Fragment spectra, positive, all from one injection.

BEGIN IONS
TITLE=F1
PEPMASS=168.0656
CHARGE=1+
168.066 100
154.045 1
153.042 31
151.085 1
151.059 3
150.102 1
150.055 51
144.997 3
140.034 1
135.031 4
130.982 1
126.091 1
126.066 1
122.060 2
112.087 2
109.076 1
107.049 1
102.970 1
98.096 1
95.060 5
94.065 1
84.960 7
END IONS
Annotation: C8H10NO3+; most likely C8H9NO3 as [M+H]+. No structure assigned. (p = 0.85). RT = 0.4 min.
Peaks: m/z 168.066 C8H10NO3+ precursor; m/z 153.042 C7H7NO3+•; m/z 150.055 C8H8NO2+ (H2O lost)
Structure candidates for C8H9NO3 [M+H]+, most likely first: 0.15 4-hydroxy-3-(methylamino)benzoic acid, CNc1cc(C(=O)O)ccc1O; 0.85 other

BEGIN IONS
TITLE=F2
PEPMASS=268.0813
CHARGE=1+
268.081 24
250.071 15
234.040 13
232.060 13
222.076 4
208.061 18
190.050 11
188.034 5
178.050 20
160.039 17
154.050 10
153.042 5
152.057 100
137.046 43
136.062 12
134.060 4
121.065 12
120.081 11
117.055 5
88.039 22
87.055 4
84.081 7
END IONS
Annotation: Ion formula probably C12H14NO6+. (p = 0.54). RT = 0.4 min.
Peaks: m/z 268.081 C12H14NO6+ precursor; m/z 250.071 C12H12NO5+ (H2O lost); m/z 234.040 C11H8NO5+ (CH6O lost); m/z 232.060 C12H10NO4+ (2 H2O lost); m/z 222.076 C11H12NO4+ (CH2O2 lost); m/z 208.061 C10H10NO4+ (C2H4O2 lost); m/z 190.050 C10H8NO3+ (C2H6O3 lost); m/z 188.034 C10H6NO3+ (C2H8O3 lost); m/z 178.050 C9H8NO3+ (C3H6O3 lost); m/z 160.039 C9H6NO2+ (C3H8O4 lost); m/z 154.050 C7H8NO3+ (C5H6O3 lost); m/z 134.060 C8H8NO+ (C4H6O5 lost); m/z 121.065 C8H9O+ (C4H5NO5 lost); m/z 120.081 C8H10N+ (C4H4O6 lost); m/z 117.055 C5H9O3+ (C7H5NO3 lost); m/z 88.039 C3H6NO2+ (C9H8O4 lost); m/z 84.081 C5H10N+ (C7H4O6 lost)

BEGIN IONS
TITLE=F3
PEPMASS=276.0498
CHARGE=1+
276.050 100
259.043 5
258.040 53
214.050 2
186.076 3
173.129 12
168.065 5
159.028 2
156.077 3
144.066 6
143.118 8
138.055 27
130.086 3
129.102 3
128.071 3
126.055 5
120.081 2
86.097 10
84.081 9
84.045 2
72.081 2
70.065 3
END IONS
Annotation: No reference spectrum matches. No confident formula. Neutral losses: H2O to 258.040. Small ions: 168.065 C8H10NO3+, 138.055 C7H8NO2+, 126.055 C6H8NO2+, 70.065 C4H8N+. RT = 0.4 min

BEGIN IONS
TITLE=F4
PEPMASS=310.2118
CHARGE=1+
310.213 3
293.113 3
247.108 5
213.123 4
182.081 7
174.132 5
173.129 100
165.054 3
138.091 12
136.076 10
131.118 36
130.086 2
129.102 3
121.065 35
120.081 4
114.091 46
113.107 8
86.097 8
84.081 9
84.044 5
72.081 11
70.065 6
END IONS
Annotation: Ion formula probably C16H28N3O3+. The call may need more than this one scan. (p = 0.68). RT = 0.4 min.
Peaks: m/z 310.213 C16H28N3O3+ precursor; m/z 213.123 C10H17N2O3+ (C6H11N lost); m/z 182.081 C9H12NO3+ (C7H16N2 lost); m/z 173.129 C8H17N2O2+ (C8H11NO lost); m/z 138.091 C8H12NO+ (C8H16N2O2 lost); m/z 136.076 C8H10NO+ (C8H18N2O2 lost); m/z 131.118 C6H15N2O+ (C10H13NO2 lost); m/z 121.065 C8H9O+ (C8H19N3O2 lost); m/z 114.091 C6H12NO+ (C10H16N2O2 lost); m/z 113.107 C6H13N2+ (C10H15NO3 lost); m/z 86.097 C5H12N+; m/z 84.081 C5H10N+; m/z 84.044 C4H6NO+; m/z 72.081 C4H10N+; m/z 70.065 C4H8N+

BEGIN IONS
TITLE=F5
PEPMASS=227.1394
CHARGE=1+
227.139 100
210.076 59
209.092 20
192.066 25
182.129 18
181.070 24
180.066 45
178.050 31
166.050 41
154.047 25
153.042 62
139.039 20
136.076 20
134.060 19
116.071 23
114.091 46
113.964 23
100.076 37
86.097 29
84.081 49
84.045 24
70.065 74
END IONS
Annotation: Ion formula probably C11H19N2O3+. (p = 0.80). RT = 0.5 min.
Peaks: m/z 227.139 C11H19N2O3+ precursor; m/z 153.042 C7H7NO3+•; m/z 139.039 C7H7O3+ (C4H12N2 lost); m/z 136.076 C8H10NO+ (C3H9NO2 lost); m/z 134.060 C8H8NO+ (C3H11NO2 lost); m/z 116.071 C5H10NO2+ (C6H9NO lost); m/z 114.091 C6H12NO+ (C5H7NO2 lost); m/z 100.076 C5H10NO+ (C6H9NO2 lost); m/z 86.097 C5H12N+ (C6H7NO3 lost); m/z 84.081 C5H10N+ (C6H9NO3 lost); m/z 84.045 C4H6NO+ (C7H13NO2 lost); m/z 70.065 C4H8N+ (C7H11NO3 lost)

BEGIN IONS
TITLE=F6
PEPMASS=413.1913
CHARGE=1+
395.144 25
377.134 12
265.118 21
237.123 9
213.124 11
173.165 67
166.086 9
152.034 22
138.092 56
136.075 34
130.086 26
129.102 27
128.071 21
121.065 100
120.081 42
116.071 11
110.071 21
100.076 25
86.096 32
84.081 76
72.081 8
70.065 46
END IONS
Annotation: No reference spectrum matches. Candidate ion formulas, none certain: C19H29N2O8+ (88% of fragment height). Assuming C19H29N2O8+: main product ions: 265.118 C13H17N2O4+, 237.123 C12H17N2O3+, 213.124 C10H17N2O3+, 173.165 C9H21N2O+, 166.086 C9H12NO2+, 152.034 C7H6NO3+, 138.092 C8H12NO+, 136.075 C8H10NO+, 130.086 C6H12NO2+, 129.102 C6H13N2O+, 128.071 C6H10NO2+, 121.065 C8H9O+, 120.081 C8H10N+, 116.071 C5H10NO2+, 100.076 C5H10NO+, 86.096 C5H12N+, 84.081 C5H10N+, 72.081 C4H10N+, 70.065 C4H8N+. RT = 0.5 min

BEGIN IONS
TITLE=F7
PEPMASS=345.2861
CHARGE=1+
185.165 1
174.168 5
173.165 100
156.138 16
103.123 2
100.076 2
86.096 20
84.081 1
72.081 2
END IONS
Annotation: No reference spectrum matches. Candidate ion formulas, none certain: C17H37N4O3+ (91% of fragment height). If right, neutral C17H36N4O3, [M+H]+. Assuming C17H37N4O3+: fragment formulas: 173.165 C9H21N2O+, 156.138 C9H18NO+, 86.096 C5H12N+. RT = 0.5 min

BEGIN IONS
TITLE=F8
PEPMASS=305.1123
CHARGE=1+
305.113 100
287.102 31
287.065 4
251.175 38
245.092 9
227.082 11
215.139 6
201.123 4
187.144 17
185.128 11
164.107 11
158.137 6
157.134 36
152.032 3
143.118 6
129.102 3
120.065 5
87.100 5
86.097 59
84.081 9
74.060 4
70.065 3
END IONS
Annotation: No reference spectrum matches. No confident formula. Neutral losses: H2O to 287.102, C2H4O2 to 245.092. Small ions: 164.107 C10H14NO+, 143.118 C7H15N2O+, 120.065 C4H10NO3+, 86.097 C5H12N+, 84.081 C5H10N+, 74.060 C3H8NO+, 70.065 C4H8N+. RT = 0.5 min

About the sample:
Organism: Homo sapiens
Mass spectrometer: Q Exactive
Study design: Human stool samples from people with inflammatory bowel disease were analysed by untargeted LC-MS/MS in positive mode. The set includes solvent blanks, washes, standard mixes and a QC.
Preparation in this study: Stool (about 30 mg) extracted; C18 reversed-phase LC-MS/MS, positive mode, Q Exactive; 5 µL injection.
This injection: material: feces; clinical group: inflammatory bowel disease; method: C18 reversed-phase, positive mode, Q Exactive
Data set: SEED - Hyperbaric
Keywords: stool
